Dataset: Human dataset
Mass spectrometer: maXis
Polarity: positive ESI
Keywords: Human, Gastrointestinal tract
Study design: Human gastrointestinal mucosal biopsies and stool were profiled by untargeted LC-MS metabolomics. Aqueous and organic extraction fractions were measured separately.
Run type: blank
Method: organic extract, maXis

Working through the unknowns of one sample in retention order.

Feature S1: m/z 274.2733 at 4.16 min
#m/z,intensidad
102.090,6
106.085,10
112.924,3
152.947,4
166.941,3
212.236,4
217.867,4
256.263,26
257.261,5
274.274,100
The ion is C16H36NO2+.

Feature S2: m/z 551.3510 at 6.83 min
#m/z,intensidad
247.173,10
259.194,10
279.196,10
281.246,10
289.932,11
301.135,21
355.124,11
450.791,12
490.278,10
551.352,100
Tentative composition C29H52NaO8+. Another ion of the same compound would help confirm this.

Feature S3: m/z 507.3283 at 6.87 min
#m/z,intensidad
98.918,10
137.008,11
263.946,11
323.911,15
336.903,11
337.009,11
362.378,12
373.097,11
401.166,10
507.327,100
The ion is C27H48NaO7+. Another ion of the same compound would help confirm this.

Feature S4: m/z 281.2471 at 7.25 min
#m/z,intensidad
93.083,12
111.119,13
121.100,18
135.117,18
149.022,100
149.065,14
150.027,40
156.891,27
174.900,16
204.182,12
Tentative composition C18H33O2+. Much of the strong signal is not assigned to this ion.

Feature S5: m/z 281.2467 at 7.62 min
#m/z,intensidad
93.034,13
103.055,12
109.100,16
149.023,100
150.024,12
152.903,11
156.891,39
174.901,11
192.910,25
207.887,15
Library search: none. No formula scored well.

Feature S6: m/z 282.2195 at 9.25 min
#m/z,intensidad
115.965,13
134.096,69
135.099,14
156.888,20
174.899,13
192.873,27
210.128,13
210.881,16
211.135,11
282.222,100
Tentative composition C20H28N+. A better scan would help confirm this.

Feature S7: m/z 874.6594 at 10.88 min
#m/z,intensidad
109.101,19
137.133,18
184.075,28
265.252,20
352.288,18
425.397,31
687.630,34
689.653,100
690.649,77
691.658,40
Likely the lipid PS 42:1 (C48H92NO10P, [M+H]+). A better scan would help confirm this. Confidence 0.82.
Fragment ions: 109.101 C8H13+ | 137.133 C10H17+ | 184.075 C12H10NO+ | 265.252 C18H33O+ | 425.397 C27H53O3+ | 687.630 C45H83O4+ | 689.653 C42H90O4P+ | 690.649 C41H89NO4P+ | 691.658 C45H87O4+

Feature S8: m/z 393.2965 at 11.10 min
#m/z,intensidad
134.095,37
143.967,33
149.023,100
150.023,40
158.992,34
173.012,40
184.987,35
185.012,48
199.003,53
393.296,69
Tentative composition C22H42NaO4+. The call may need more than this one scan. Much of the strong signal is not assigned to this ion.

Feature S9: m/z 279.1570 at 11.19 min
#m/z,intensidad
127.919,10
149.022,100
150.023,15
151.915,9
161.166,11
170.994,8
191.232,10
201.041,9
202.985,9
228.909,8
C16H23O4+; most likely C16H22O4 as [M+H]+. No structure assigned. Likely class: Benzene and substituted derivatives. Confidence 0.86.
Fragment ions: 149.022 C8H5O3+
Chance of each structure for C16H22O4 [M+H]+: Dibutyl phthalate, CCCCOC(=O)c1ccccc1C(=O)OCCCC: 8% | Diisobutyl phthalate, CC(C)COC(=O)c1ccccc1C(=O)OCC(C)C: 4% | not listed: 88%

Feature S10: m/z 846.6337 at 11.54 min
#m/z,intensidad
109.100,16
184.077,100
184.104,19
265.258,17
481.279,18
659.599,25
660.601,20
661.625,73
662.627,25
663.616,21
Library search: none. No formula scored well.

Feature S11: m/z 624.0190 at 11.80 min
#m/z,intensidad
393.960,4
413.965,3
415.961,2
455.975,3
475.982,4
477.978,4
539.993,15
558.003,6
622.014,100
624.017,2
Likely inorganic or metal-containing ion. Confidence 0.80.

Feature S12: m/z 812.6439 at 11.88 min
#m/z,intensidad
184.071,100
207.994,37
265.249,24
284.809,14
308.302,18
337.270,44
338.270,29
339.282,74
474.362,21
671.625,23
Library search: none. No formula scored well. Precursor loses C2H8NO4P to 671.625.

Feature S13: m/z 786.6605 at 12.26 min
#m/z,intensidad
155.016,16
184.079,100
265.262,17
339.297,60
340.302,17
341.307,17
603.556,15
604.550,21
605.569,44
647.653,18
Tentative composition C49H88NO6+. Much of the strong signal is not assigned to this ion.

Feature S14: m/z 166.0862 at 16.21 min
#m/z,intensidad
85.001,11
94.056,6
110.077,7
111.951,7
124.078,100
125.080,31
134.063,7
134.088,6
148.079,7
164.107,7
The ion is C9H12NO2+. Much of the strong signal is not assigned to this ion.

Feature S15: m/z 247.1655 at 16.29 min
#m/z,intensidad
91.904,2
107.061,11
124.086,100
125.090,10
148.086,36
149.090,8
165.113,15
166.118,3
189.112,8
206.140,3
Tentative composition C12H19N6+. Confidence 0.74.
Fragment ions: 107.061 C6H7N2+ | 124.086 C6H10N3+ | 148.086 C8H10N3+ loss of C4H9N3 | 165.113 C8H13N4+ loss of C4H6N2 | 189.112 C10H13N4+ loss of C2H6N2

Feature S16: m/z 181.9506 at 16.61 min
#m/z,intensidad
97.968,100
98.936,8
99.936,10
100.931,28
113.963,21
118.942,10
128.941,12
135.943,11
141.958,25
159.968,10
Likely inorganic or metal-containing ion. Confidence 0.80.

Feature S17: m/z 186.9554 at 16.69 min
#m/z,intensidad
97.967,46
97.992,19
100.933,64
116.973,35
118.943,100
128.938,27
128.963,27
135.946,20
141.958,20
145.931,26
Likely inorganic or metal-containing ion. A better scan would help confirm this. Confidence 0.78.
